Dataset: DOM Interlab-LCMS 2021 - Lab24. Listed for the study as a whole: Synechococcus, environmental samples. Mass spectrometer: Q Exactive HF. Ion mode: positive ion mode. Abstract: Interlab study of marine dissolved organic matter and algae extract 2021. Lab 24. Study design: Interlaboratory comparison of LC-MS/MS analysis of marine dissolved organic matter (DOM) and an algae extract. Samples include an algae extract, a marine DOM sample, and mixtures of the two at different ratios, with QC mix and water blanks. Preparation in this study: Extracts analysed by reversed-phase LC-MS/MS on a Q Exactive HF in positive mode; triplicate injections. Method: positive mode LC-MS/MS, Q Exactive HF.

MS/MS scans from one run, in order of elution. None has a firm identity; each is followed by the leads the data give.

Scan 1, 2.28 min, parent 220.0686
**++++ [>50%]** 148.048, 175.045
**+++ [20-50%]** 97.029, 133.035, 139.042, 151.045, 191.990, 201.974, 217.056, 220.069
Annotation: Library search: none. Formula: undetermined. By mass alone: 97.029 C5H5O2+.

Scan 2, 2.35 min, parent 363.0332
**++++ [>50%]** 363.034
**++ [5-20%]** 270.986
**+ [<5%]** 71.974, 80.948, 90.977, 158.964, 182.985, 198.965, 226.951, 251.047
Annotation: Reads as inorganic or metal-containing ion.

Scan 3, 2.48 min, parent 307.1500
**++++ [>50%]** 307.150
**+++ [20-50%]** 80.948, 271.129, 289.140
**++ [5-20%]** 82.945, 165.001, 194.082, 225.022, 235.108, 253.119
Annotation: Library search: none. Formula: undetermined. Mass differences fit H2O to 289.140, 2 H2O to 271.129, 3 H2O to 253.119.

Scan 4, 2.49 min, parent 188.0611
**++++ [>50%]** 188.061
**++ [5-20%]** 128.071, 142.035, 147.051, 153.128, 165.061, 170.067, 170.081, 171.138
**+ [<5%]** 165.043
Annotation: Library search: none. Formula: undetermined. By mass alone: 128.071 C6H10NO2+.

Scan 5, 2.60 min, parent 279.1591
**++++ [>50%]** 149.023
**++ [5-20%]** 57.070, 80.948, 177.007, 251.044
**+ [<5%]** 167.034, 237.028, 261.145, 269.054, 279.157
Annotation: C16H23O4+; most likely C16H22O4 as [M+H]+. No structure assigned. Likely class: Benzene and substituted derivatives.
Possible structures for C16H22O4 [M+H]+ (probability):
- Dibutyl phthalate, CCCCOC(=O)c1ccccc1C(=O)OCCCC 0.13
- Diisobutyl phthalate, CC(C)COC(=O)c1ccccc1C(=O)OCC(C)C 0.10
- Octyl hydrogen phthalate, CCCCCCCCOC(=O)c1ccccc1C(=O)O 0.07
- something else 0.70
Annotated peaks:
- 57.070 C4H9+
- 149.023 C8H5O3+
- 279.157 C16H23O4+ (precursor)

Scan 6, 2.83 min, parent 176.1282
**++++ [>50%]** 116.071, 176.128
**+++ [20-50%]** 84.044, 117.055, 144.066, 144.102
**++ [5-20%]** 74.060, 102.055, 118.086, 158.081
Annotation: C8H18NO3+; most likely C8H17NO3 as [M+H]+. No structure assigned.
Annotated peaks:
- 74.060 C3H8NO+
- 84.044 C4H6NO+ (loss of C4H12O2)
- 102.055 C4H8NO2+ (loss of C4H10O)
- 116.071 C5H10NO2+ (loss of C3H8O)
- 117.055 C5H9O3+ (loss of C3H9N)
- 118.086 C5H12NO2+ (loss of C3H6O)
- 144.102 C7H14NO2+ (loss of CH4O)
- 176.128 C8H18NO3+ (precursor)

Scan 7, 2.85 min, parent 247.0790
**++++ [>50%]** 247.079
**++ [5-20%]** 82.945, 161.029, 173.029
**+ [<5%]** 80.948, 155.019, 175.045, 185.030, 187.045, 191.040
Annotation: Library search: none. Formula: undetermined.

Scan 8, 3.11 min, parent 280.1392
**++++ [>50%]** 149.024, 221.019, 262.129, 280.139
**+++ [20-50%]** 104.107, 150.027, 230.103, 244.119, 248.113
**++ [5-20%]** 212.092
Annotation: C11H22NO7+; most likely C11H21NO7 as [M+H]+. No structure assigned.
Annotated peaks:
- 104.107 C5H14NO+
- 149.024 C8H5O3+
- 212.092 C10H14NO4+ (loss of CH8O3)
- 230.103 C10H16NO5+ (loss of CH6O2)
- 244.119 C11H18NO5+ (loss of 2 H2O)
- 248.113 C10H18NO6+ (loss of CH4O)
- 262.129 C11H20NO6+ (loss of H2O)
- 280.139 C11H22NO7+ (precursor)

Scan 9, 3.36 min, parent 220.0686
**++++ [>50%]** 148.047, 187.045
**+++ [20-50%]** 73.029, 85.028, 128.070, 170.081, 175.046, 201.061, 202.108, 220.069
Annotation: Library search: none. Formula: undetermined. By mass alone: 128.070 C6H10NO2+, 85.028 C4H5O2+, 73.029 C3H5O2+.

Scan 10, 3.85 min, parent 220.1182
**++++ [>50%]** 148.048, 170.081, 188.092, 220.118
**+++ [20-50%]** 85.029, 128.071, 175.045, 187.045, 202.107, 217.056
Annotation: C9H18NO5+; most likely C9H17NO5 as [M+H]+. No structure assigned. Likely class: Organooxygen compounds.
Annotated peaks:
- 85.029 C4H5O2+
- 128.071 C6H10NO2+ (loss of C3H8O3)
- 170.081 C8H12NO3+ (loss of CH6O2)
- 188.092 C8H14NO4+ (loss of CH4O)
- 202.107 C9H16NO4+ (loss of H2O)
- 220.118 C9H18NO5+ (precursor)

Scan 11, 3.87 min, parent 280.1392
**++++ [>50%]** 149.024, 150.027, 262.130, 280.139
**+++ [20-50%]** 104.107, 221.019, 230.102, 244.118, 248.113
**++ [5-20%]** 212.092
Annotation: C11H22NO7+; most likely C11H21NO7 as [M+H]+. No structure assigned.
Annotated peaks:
- 104.107 C5H14NO+
- 149.024 C8H5O3+
- 212.092 C10H14NO4+ (loss of CH8O3)
- 230.102 C10H16NO5+ (loss of CH6O2)
- 244.118 C11H18NO5+ (loss of 2 H2O)
- 248.113 C10H18NO6+ (loss of CH4O)
- 262.130 C11H20NO6+ (loss of H2O)
- 280.139 C11H22NO7+ (precursor)

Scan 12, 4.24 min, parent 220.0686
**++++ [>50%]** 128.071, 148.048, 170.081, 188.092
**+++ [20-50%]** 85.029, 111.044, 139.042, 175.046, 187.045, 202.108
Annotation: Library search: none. Formula: undetermined. By mass alone: 128.071 C6H10NO2+, 111.044 C6H7O2+, 85.029 C4H5O2+.

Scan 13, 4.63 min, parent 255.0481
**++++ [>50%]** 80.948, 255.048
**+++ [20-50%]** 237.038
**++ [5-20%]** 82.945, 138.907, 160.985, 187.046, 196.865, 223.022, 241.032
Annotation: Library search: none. Formula: undetermined. Mass differences fit H2O to 237.038, CH4O to 223.022.

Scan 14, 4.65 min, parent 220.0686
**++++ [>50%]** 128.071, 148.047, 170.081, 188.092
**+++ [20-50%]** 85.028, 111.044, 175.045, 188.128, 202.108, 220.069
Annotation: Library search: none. Formula: undetermined. By mass alone: 128.071 C6H10NO2+, 111.044 C6H7O2+, 85.028 C4H5O2+.

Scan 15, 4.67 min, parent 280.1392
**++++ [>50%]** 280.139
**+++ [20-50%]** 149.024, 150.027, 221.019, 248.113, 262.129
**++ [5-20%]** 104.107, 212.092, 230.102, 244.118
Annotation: C11H22NO7+; most likely C11H21NO7 as [M+H]+. No structure assigned.
Annotated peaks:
- 104.107 C5H14NO+
- 149.024 C8H5O3+
- 212.092 C10H14NO4+ (loss of CH8O3)
- 230.102 C10H16NO5+ (loss of CH6O2)
- 244.118 C11H18NO5+ (loss of 2 H2O)
- 248.113 C10H18NO6+ (loss of CH4O)
- 262.129 C11H20NO6+ (loss of H2O)
- 280.139 C11H22NO7+ (precursor)

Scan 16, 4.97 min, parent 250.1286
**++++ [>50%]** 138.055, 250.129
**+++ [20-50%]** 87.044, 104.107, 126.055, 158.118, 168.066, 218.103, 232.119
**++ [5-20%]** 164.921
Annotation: C10H20NO6+; most likely C10H19NO6 as [M+H]+. No structure assigned. Likely class: Organooxygen compounds.
Annotated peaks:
- 87.044 C4H7O2+
- 104.107 C5H14NO+
- 126.055 C6H8NO2+
- 138.055 C7H8NO2+
- 158.118 C8H16NO2+ (loss of C2H4O4)
- 168.066 C8H10NO3+ (loss of C2H10O3)
- 218.103 C9H16NO5+ (loss of CH4O)
- 232.119 C10H18NO5+ (loss of H2O)
- 250.129 C10H20NO6+ (precursor)

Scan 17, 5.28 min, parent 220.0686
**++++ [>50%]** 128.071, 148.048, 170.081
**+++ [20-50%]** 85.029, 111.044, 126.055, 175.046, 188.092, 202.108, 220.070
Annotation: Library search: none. Formula: undetermined. By mass alone: 128.071 C6H10NO2+, 126.055 C6H8NO2+, 111.044 C6H7O2+, 85.029 C4H5O2+.

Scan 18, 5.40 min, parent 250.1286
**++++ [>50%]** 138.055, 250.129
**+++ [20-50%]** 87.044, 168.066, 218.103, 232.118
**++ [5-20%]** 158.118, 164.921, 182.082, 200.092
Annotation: C10H20NO6+; most likely C10H19NO6 as [M+H]+. No structure assigned. Likely class: Organooxygen compounds.
Annotated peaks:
- 87.044 C4H7O2+
- 138.055 C7H8NO2+
- 158.118 C8H16NO2+ (loss of C2H4O4)
- 168.066 C8H10NO3+ (loss of C2H10O3)
- 182.082 C9H12NO3+ (loss of CH8O3)
- 200.092 C9H14NO4+ (loss of CH6O2)
- 218.103 C9H16NO5+ (loss of CH4O)
- 232.118 C10H18NO5+ (loss of H2O)
- 250.129 C10H20NO6+ (precursor)

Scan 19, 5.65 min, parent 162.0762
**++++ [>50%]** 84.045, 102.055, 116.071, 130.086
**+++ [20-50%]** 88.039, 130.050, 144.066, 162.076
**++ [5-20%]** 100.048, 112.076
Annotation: C6H12NO4+; most likely C6H11NO4 as [M+H]+. No structure assigned.
Annotated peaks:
- 84.045 C4H6NO+ (loss of C2H6O3)
- 88.039 C3H6NO2+ (loss of C3H6O2)
- 102.055 C4H8NO2+ (loss of C2H4O2)
- 116.071 C5H10NO2+ (loss of CH2O2)
- 130.050 C5H8NO3+ (loss of CH4O)
- 144.066 C6H10NO3+ (loss of H2O)
- 162.076 C6H12NO4+ (precursor)

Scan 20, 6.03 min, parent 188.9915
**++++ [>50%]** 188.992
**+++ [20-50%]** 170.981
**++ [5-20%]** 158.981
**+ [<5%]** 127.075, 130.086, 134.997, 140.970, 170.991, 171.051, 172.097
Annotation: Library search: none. Formula: undetermined. Mass differences fit H2O to 170.981, CH2O to 158.981.

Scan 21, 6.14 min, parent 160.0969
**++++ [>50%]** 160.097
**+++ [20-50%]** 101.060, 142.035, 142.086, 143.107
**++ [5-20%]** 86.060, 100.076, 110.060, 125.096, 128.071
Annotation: C7H14NO3+; most likely C7H13NO3 as [M+H]+. No structure assigned.
Annotated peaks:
- 86.060 C4H8NO+ (loss of C3H6O2)
- 100.076 C5H10NO+ (loss of C2H4O2)
- 101.060 C5H9O2+ (loss of C2H5NO)
- 110.060 C6H8NO+ (loss of CH6O2)
- 128.071 C6H10NO2+ (loss of CH4O)
- 142.086 C7H12NO2+ (loss of H2O)
- 160.097 C7H14NO3+ (precursor)

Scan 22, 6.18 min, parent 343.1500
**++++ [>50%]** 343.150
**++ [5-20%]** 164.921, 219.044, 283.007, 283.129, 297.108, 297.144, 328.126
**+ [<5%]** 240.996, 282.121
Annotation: Ion formula probably C15H23N2O7+. The call may need more than this one scan.

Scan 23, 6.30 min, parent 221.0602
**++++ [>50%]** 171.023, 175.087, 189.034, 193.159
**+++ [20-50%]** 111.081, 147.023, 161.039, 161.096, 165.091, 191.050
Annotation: Reads as metal adduct ion.

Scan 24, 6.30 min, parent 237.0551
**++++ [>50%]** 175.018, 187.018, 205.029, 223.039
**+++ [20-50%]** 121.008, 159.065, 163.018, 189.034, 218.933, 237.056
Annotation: Reads as metal adduct ion.

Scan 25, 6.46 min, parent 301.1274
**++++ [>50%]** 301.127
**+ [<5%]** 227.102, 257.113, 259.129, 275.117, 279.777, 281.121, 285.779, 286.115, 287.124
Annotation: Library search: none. Formula: undetermined. Mass differences fit HF to 281.121.

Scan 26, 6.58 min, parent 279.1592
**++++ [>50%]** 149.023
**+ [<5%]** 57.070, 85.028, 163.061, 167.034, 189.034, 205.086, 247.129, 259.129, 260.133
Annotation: [M+H]+ of C16H22O4; a weak lead is MEHP, CCCCC(CC)COC(=O)c1ccccc1C(=O)O or something close to it. Likely class: Benzene and substituted derivatives.
Possible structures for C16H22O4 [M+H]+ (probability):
- MEHP, CCCCC(CC)COC(=O)c1ccccc1C(=O)O 0.32
- Octyl hydrogen phthalate, CCCCCCCCOC(=O)c1ccccc1C(=O)O 0.04
- something else 0.64
Annotated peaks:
- 57.070 C4H9+
- 149.023 C8H5O3+

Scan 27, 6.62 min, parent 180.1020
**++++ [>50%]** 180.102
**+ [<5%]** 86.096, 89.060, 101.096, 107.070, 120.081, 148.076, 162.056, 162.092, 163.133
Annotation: Ion formula C10H14NO2+; adduct and structure open.
Annotated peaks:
- 120.081 C8H10N+ (loss of C2H4O2)
- 148.076 C9H10NO+ (loss of CH4O)
- 162.092 C10H12NO+ (loss of H2O)
- 180.102 C10H14NO2+ (precursor)

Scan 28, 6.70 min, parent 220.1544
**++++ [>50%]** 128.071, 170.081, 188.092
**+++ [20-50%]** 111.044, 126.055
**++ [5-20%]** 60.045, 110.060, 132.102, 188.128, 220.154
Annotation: C10H22NO4+; most likely C10H21NO4 as [M+H]+. No structure assigned.

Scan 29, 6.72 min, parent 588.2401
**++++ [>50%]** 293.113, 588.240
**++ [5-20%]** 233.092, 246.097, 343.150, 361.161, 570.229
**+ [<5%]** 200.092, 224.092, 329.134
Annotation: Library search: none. Ranked ion formulas (unconfirmed): C25H38N3O13+ (score 0.39, explains 100%). Mass differences fit H2O to 570.229.

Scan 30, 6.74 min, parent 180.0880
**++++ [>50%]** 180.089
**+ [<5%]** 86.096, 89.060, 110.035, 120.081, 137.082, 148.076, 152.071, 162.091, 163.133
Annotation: Ion formula probably C7H10N5O+. The call may need more than this one scan.

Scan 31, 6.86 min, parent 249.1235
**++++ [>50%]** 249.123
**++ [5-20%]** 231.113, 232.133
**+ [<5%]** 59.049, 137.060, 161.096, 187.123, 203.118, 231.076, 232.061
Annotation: Ion formula probably C13H17N2O3+.
Annotated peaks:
- 59.049 C3H7O+
- 137.060 C8H9O2+
- 161.096 C11H13O+ (loss of C2H4N2O2)
- 187.123 C12H15N2+ (loss of CH2O3)
- 203.118 C12H15N2O+ (loss of CH2O2)
- 231.113 C13H15N2O2+ (loss of H2O)
- 249.123 C13H17N2O3+ (precursor)

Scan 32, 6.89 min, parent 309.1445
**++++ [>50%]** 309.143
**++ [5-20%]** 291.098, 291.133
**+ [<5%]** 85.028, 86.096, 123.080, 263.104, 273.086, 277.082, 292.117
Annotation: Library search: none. Formula: undetermined. Mass differences fit NH3 to 292.117, H2O to 291.133, C2H6O to 263.104. By mass alone: 123.080 C8H11O+, 86.096 C5H12N+, 85.028 C4H5O2+. Often a marker: 86.096 (leucine or isoleucine immonium); isomers are possible.

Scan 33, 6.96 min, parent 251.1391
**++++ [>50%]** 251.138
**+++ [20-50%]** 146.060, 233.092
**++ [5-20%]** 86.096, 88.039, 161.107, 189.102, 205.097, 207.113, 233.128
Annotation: C13H19N2O3+; most likely C13H18N2O3 as [M+H]+. No structure assigned.
Annotated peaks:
- 86.096 C5H12N+
- 88.039 C3H6NO2+
- 146.060 C9H8NO+
- 161.107 C10H13N2+ (loss of C3H6O3)
- 189.102 C11H13N2O+ (loss of C2H6O2)
- 205.097 C11H13N2O2+ (loss of C2H6O)
- 207.113 C11H15N2O2+ (loss of C2H4O)
- 233.128 C13H17N2O2+ (loss of H2O)
- 251.138 C13H19N2O3+ (precursor)

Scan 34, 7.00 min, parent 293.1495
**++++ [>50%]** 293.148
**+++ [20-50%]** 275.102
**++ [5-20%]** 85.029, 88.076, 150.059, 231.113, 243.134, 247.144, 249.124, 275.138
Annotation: Ion formula probably C15H21N2O4+.
Annotated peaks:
- 85.029 C4H5O2+
- 88.076 C4H10NO+
- 231.113 C13H15N2O2+ (loss of C2H6O2)
- 243.134 C11H19N2O4+ (loss of C4H2)
- 247.144 C14H19N2O2+ (loss of CH2O2)
- 249.124 C13H17N2O3+ (loss of C2H4O)
- 293.148 C15H21N2O4+ (precursor)
